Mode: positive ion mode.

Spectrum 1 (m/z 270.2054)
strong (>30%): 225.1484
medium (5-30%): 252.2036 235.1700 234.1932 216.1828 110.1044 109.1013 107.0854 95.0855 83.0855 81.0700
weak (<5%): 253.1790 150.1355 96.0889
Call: Likely formula C15H24O3 ([M+NH4]+, ion C15H28NO3+). Confidence 0.85. RT 232 s.
Fragment ions: 81.0700 C6H9+ | 83.0855 C6H11+ | 95.0855 C7H11+ | 107.0854 C8H11+ | 109.1013 C8H13+ | 225.1484 C13H21O3+ loss of C2H7N | 235.1700 C15H23O2+ loss of H2O + NH3 | 253.1790 C15H25O3+ loss of NH3

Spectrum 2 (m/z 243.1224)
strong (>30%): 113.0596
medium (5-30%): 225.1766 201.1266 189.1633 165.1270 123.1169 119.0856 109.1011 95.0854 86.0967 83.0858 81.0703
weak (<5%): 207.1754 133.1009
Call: Best ion formula, uncertain: C12H19O5+. Confidence 0.83. RT 236 s.
Fragment ions: 81.0703 C6H9+ | 83.0858 C6H11+ | 95.0854 C7H11+ | 109.1011 C8H13+ | 113.0596 C6H9O2+ | 119.0856 C9H11+ | 123.1169 C9H15+ | 133.1009 C10H13+ | 165.1270 C11H17O+ loss of CH2O4

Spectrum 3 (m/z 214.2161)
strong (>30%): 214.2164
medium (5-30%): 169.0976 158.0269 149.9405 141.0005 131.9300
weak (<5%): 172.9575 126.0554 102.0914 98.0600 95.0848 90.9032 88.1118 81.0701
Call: Best ion formula, uncertain: C13H28NO+. RT 305 s.

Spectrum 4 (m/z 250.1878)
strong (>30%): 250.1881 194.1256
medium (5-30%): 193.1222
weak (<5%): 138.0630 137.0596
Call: Ion formula C16H25O2+; adduct and structure open. The selected precursor is its M+1 isotope peak. RT 310 s.

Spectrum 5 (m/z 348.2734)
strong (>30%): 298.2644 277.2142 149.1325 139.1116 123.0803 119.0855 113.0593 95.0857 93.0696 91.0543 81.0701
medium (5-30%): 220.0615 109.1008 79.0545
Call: Best ion formula, uncertain: C18H38NO5+. Confidence 0.84. RT 354 s.
Fragment ions: 79.0545 C6H7+ | 81.0701 C6H9+ | 91.0543 C7H7+ | 93.0696 C7H9+ | 95.0857 C7H11+ | 109.1008 C8H13+ | 113.0593 C6H9O2+ | 119.0855 C9H11+ | 123.0803 C8H11O+ | 139.1116 C9H15O+ | 149.1325 C11H17+

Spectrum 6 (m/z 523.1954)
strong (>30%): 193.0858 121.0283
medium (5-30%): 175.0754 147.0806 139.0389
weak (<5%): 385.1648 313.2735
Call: Likely formula C29H30O9 ([M+H]+, ion C29H31O9+). Another ion of the same compound would help confirm this. Confidence 0.74. RT 377 s.
Fragment ions: 121.0283 C7H5O2+ | 139.0389 C7H7O3+ | 147.0806 C10H11O+ | 175.0754 C11H11O2+ | 193.0858 C11H13O3+

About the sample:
Sample origin: Homo sapiens
Instrument: Q Exactive
Study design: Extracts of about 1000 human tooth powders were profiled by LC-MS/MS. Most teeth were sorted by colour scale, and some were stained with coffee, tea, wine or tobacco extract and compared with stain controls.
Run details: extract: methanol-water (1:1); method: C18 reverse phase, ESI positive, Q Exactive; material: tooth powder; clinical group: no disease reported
Dataset: phase2 1000 teeth
MassIVE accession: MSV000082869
